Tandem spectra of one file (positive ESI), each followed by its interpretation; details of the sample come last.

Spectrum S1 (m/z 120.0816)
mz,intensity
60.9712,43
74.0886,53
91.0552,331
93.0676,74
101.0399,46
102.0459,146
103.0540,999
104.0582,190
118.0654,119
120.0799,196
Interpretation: Mass differences fit NH3 to 103.0540. Small ions: 118.0654 C8H8N+, 103.0540 C8H7+. tR 0.6 min.

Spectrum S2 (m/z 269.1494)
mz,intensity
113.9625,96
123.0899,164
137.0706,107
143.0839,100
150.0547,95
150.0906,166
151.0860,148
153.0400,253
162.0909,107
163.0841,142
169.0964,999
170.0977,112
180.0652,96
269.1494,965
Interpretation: Ion formula probably C13H21N2O4+. This ion alone may not settle the call. Estimated probability 0.58. tR 0.6 min.
Assigned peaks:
- 137.0706 C7H9N2O+
- 150.0547 C8H8NO2+
- 150.0906 C9H12NO+
- 151.0860 C8H11N2O+
- 162.0909 C10H12NO+
- 169.0964 C8H13N2O2+
- 180.0652 C9H10NO3+ (C4H11NO lost)
- 269.1494 precursor

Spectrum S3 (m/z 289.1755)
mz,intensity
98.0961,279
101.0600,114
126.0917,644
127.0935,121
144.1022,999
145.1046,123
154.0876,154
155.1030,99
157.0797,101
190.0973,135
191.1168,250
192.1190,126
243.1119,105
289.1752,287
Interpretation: Ion formula probably C13H25N2O5+. Estimated probability 0.57. tR 0.6 min.
Assigned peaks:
- 98.0961 C6H12N+
- 101.0600 C5H9O2+
- 126.0917 C7H12NO+
- 144.1022 C7H14NO2+
- 191.1168 C11H15N2O+ (C2H10O4 lost)
- 289.1752 precursor

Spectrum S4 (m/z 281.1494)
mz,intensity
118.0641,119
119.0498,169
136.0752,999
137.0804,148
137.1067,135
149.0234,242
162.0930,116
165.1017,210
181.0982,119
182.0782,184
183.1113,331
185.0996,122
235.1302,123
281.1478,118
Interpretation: Ion formula probably C14H21N2O4+. Estimated probability 0.53. tR 0.7 min.
Assigned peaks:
- 118.0641 C8H8N+
- 119.0498 C8H7O+
- 136.0752 C8H10NO+
- 137.1067 C8H13N2+
- 149.0234 C8H5O3+
- 165.1017 C9H13N2O+
- 281.1478 precursor

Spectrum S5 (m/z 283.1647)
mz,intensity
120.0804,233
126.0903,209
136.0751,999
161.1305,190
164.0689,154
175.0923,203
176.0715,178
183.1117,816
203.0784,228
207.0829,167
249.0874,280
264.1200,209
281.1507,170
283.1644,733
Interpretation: Small ions: 120.0804 C8H10N+. Tentative formulas, best first: C14H23N2O4+ 0.11. tR 0.8 min.

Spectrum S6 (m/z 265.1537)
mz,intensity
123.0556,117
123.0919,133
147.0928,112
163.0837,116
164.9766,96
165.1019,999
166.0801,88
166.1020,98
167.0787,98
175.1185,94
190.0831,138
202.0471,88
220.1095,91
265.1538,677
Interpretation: C14H21N2O3+; most likely C14H20N2O3 as [M+H]+. No structure assigned. A better scan would help confirm this. Estimated probability 0.76. tR 0.8 min.
Assigned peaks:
- 123.0556 C6H7N2O+
- 123.0919 C7H11N2+
- 165.1019 C9H13N2O+
- 265.1538 precursor

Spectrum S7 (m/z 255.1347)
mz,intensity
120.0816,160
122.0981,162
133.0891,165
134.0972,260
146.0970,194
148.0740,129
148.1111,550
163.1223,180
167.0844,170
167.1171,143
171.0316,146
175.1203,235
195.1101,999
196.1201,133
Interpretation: Ion formula probably C12H19N2O4+. A better scan would help confirm this. tR 0.9 min.

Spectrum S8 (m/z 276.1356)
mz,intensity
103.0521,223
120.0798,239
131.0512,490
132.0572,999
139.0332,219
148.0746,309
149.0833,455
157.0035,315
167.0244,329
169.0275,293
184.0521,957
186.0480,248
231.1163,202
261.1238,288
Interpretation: Probably not a sample metabolite as such: calcium adduct ion, CaC10H24N2O4+. Estimated probability 0.52. tR 0.9 min.

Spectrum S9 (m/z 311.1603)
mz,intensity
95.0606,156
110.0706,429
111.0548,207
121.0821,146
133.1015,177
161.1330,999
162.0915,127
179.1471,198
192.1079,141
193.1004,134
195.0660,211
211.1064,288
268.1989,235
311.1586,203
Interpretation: Small ions: 133.1015 C10H13+, 111.0548 C5H7N2O+, 110.0706 C5H8N3+, 95.0606 C5H7N2+. tR 1.1 min.

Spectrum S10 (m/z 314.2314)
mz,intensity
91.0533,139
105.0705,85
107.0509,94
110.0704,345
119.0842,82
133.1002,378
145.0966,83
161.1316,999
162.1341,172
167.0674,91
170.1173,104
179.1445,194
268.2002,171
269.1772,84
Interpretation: Ion formula probably C17H32NO4+. Estimated probability 0.55. tR 1.2 min.
Assigned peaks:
- 91.0533 C7H7+
- 105.0705 C8H9+
- 133.1002 C10H13+
- 161.1316 C12H17+
- 170.1173 C9H16NO2+

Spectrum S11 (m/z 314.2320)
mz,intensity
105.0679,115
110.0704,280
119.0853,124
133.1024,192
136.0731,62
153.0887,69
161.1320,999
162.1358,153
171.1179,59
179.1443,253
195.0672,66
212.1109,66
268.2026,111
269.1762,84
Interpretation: Ion formula probably C17H32NO4+. Estimated probability 0.88. tR 1.2 min.
Assigned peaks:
- 119.0853 C9H11+
- 161.1320 C12H17+

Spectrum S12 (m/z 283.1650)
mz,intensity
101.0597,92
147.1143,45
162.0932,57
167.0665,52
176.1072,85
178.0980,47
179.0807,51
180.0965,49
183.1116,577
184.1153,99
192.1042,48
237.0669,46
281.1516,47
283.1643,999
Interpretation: Ion formula probably C14H23N2O4+. This ion alone may not settle the call. Estimated probability 0.78. tR 1.3 min.
Assigned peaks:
- 101.0597 C5H9O2+
- 176.1072 C11H14NO+
- 179.0807 C9H11N2O2+
- 183.1116 C9H15N2O2+
- 283.1643 precursor

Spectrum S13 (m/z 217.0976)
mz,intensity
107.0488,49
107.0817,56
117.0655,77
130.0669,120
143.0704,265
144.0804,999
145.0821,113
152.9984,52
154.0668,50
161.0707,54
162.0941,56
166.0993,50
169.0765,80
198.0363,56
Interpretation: Ion formula probably C12H13N2O2+. Estimated probability 0.66. tR 1.8 min.
Assigned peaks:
- 107.0488 C7H7O+
- 117.0655 C4H9N2O2+
- 144.0804 C10H10N+ (C2H3NO2 lost)
- 161.0707 C9H9N2O+ (C3H4O lost)
- 169.0765 C11H9N2+ (CH4O2 lost)

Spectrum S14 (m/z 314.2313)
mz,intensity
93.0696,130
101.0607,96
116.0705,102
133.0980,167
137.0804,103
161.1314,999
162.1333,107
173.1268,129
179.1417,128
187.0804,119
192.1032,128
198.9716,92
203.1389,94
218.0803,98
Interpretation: Ion formula probably C17H32NO4+. Estimated probability 0.53. tR 1.8 min.
Assigned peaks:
- 93.0696 C7H9+
- 116.0705 C5H10NO2+
- 137.0804 C5H13O4+
- 161.1314 C12H17+
- 179.1417 C12H19O+

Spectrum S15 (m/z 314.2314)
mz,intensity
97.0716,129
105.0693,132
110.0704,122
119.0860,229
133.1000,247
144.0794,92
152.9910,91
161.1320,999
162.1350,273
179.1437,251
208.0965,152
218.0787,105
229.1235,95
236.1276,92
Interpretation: Ion formula probably C17H32NO4+. Estimated probability 0.55. tR 1.9 min.
Assigned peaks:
- 105.0693 C8H9+
- 119.0860 C9H11+
- 133.1000 C10H13+
- 144.0794 C10H10N+
- 161.1320 C12H17+

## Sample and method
The study covers: Homo sapiens, Rattus norvegicus
Mass spectrometer: maXis
Preparation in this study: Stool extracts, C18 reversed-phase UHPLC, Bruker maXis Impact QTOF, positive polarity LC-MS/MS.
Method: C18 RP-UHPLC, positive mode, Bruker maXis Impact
Material: stool
Data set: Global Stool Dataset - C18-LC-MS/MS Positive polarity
